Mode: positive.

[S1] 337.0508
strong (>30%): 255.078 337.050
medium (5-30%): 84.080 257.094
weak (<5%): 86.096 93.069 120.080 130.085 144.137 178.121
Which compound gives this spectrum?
Losses from the precursor: SO3 to 257.094. By mass alone: 93.069 C7H9+, 86.096 C5H12N+, 84.080 C5H10N+. Formula: undetermined. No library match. Elutes at 242 s.

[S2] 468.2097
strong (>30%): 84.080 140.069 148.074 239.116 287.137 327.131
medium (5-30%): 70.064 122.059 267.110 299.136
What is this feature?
Formula candidates: C25H30N3O6+ (97% of fragment height). If right, neutral C25H29N3O6, [M+H]+. Assuming C25H30N3O6+: fragments: 327.131 C18H19N2O4+, 299.136 C17H19N2O3+, 287.137 C16H19N2O3+, 267.110 C16H15N2O2+, 239.116 C15H15N2O+, 148.074 C9H10NO+, 140.069 C7H10NO2+, 122.059 C7H8NO+, 84.080 C5H10N+, 70.064 C4H8N+. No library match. Elutes at 245 s.

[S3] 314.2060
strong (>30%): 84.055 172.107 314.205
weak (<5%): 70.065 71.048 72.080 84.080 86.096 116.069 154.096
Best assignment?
C15H28N3O4+; most likely C15H27N3O4 as [M+H]+. No structure assigned. (p = 0.74). Elutes at 238 s.
Peaks:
70.065 = C4H8N+
71.048 = C4H7O+
72.080 = C4H10N+
84.055 = C3H6N3+
84.080 = C5H10N+
86.096 = C5H12N+
154.096 = C7H12N3O+
172.107 = C7H14N3O2+
314.205 = C15H28N3O4+ (precursor)
Possible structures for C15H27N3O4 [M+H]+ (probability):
CC(C)=CCCC(C(=O)O)C1CN(CC(O)CCO)C(=N)N1, p=0.45
CC(C)CC1CC(C(=O)O)C2CN(CC(O)CCO)C(=N)N12 (in silico), p=0.03
none of these, p=0.52

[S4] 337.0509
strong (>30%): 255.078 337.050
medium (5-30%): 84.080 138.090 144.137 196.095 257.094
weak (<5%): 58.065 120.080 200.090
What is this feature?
Losses from the precursor: SO3 to 257.094. By mass alone: 120.080 C8H10N+, 84.080 C5H10N+, 58.065 C3H8N+. Formula: undetermined. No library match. Elutes at 235 s.

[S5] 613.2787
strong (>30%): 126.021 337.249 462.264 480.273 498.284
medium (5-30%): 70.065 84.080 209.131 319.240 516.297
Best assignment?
Composition C26H49N2O10S2+; not identified further. Class: Steroids and steroid derivatives. (p = 0.97). Elutes at 238 s.
Peaks:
70.065 = C4H8N+
84.080 = C5H10N+
126.021 = C2H8NO3S+
516.297 = C26H46NO7S+ loss of H3NO3S

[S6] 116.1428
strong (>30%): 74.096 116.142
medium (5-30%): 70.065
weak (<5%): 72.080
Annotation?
C7H18N+; most likely C7H17N as [M+H]+. No structure assigned. Class: Organonitrogen compounds. (p = 0.88). Elutes at 245 s.
Peaks:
74.096 = C4H12N+ loss of C3H6
116.142 = C7H18N+ (precursor)

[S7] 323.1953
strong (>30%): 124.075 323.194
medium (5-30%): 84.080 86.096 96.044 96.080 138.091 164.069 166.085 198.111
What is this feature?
C17H27N2O4+; most likely C17H26N2O4 as [M+H]+. No structure assigned. (p = 0.74). Elutes at 239 s.
Peaks:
84.080 = C5H10N+
86.096 = C5H12N+
96.044 = C5H6NO+
96.080 = C6H10N+
124.075 = C7H10NO+
138.091 = C8H12NO+
164.069 = C9H10NO2+
166.085 = C9H12NO2+
198.111 = C10H16NO3+
323.194 = C17H27N2O4+ (precursor)

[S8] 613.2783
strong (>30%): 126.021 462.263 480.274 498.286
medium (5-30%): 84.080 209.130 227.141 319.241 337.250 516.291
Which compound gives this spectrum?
Tentatively 3-Sulfocholyltaurine, CC(CCC(=O)NCCS(=O)(=O)O)C1CCC2C3C(O)CC4CC(OS(=O)(=O)O)CCC4(C)C3CC(O)C12C or a related isomer (C26H45NO10S2, [M+NH4]+). (p = 0.52). Elutes at 242 s.
Peaks:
84.080 = C5H10N+
126.021 = C2H8NO3S+
227.141 = C16H19O+
319.241 = C24H31+
498.286 = C23H48NO6S2+
Possible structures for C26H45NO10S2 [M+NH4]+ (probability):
3-Sulfocholyltaurine, CC(CCC(=O)NCCS(=O)(=O)O)C1CCC2C3C(O)CC4CC(OS(=O)(=O)O)CCC4(C)C3CC(O)C12C, p=0.26
CC(CCC(=O)NCCS(=O)(=O)O)C1CCC2C3C(OS(=O)(=O)O)CC4CC(O)CCC4(C)C3CC(O)C12C, p=0.16
none of these, p=0.58

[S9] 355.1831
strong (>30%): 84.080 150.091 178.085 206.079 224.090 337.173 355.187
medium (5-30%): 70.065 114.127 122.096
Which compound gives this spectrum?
C17H27N2O6+; most likely C17H26N2O6 as [M+H]+. No structure assigned. (p = 0.88). Elutes at 244 s.
Peaks:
70.065 = C4H8N+
84.080 = C5H10N+
114.127 = C7H16N+
122.096 = C8H12N+
150.091 = C9H12NO+
178.085 = C10H12NO2+
206.079 = C11H12NO3+
224.090 = C11H14NO4+
337.173 = C17H25N2O5+ loss of H2O
355.187 = C17H27N2O6+ (precursor)

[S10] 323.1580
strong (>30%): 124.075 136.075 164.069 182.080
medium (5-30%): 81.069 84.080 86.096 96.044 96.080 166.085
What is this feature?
Best ion formula, uncertain: C16H23N2O5+. This ion alone may not settle the call. (p = 0.85). Elutes at 243 s.
Peaks:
81.069 = C6H9+
84.080 = C5H10N+
86.096 = C5H12N+
96.044 = C5H6NO+
96.080 = C6H10N+
124.075 = C7H10NO+
136.075 = C8H10NO+
164.069 = C9H10NO2+
166.085 = C9H12NO2+
182.080 = C9H12NO3+

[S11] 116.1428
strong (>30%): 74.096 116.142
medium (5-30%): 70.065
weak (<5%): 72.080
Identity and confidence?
C7H18N+; most likely C7H17N as [M+H]+. No structure assigned. (p = 0.88). Elutes at 240 s.
Peaks:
74.096 = C4H12N+ loss of C3H6
116.142 = C7H18N+ (precursor)
Possible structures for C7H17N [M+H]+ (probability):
Butylisopropylamine, CCCCNC(C)C, p=0.17
methanidyl(dipropyl)azanium, [CH2-][NH+](CCC)CCC, p=0.03
none of these, p=0.80

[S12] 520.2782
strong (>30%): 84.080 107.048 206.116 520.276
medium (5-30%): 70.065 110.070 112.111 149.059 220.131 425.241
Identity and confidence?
By mass alone: 112.111 C7H14N+, 110.070 C5H8N3+, 107.048 C7H7O+, 84.080 C5H10N+, 70.065 C4H8N+. Formula: undetermined. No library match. Elutes at 246 s.

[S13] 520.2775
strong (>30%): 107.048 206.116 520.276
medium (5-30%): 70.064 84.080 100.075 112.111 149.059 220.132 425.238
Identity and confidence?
By mass alone: 112.111 C7H14N+, 107.048 C7H7O+, 100.075 C5H10NO+, 84.080 C5H10N+, 70.064 C4H8N+. Formula candidates: C30H38N3O5+ (95% of fragment height). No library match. Elutes at 241 s.

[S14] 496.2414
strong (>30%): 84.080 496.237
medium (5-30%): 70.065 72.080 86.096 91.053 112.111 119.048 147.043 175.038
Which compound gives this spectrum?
C27H34N3O6+; most likely C27H33N3O6 as [M+H]+. No structure assigned. A better scan would help confirm this. (p = 0.88). Elutes at 242 s.
Peaks:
70.065 = C4H8N+
72.080 = C4H10N+
84.080 = C5H10N+
86.096 = C5H12N+
91.053 = C7H7+
112.111 = C7H14N+
119.048 = C8H7O+
147.043 = C9H7O2+
175.038 = C10H7O3+
496.237 = C27H34N3O6+ (precursor)

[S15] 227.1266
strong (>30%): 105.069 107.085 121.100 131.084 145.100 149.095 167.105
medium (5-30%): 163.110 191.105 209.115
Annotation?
C12H19O4+; most likely C12H18O4 as [M+H]+. No structure assigned. (p = 0.84). Elutes at 244 s.
Peaks:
105.069 = C8H9+
107.085 = C8H11+
121.100 = C9H13+
131.084 = C10H11+ loss of C2H8O4
145.100 = C11H13+ loss of CH6O4
149.095 = C10H13O+ loss of C2H6O3
163.110 = C11H15O+ loss of CH2O2 + H2O
167.105 = C10H15O2+ loss of C2H4O2
191.105 = C12H15O2+ loss of 2 H2O
209.115 = C12H17O3+ loss of H2O

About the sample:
Source: Mus musculus
MS platform: Q Exactive
Strain: C57BL/6J
Method: Q Exactive
Material: feces
Title: Hyperglycemic Gut Antibiotic Resilience
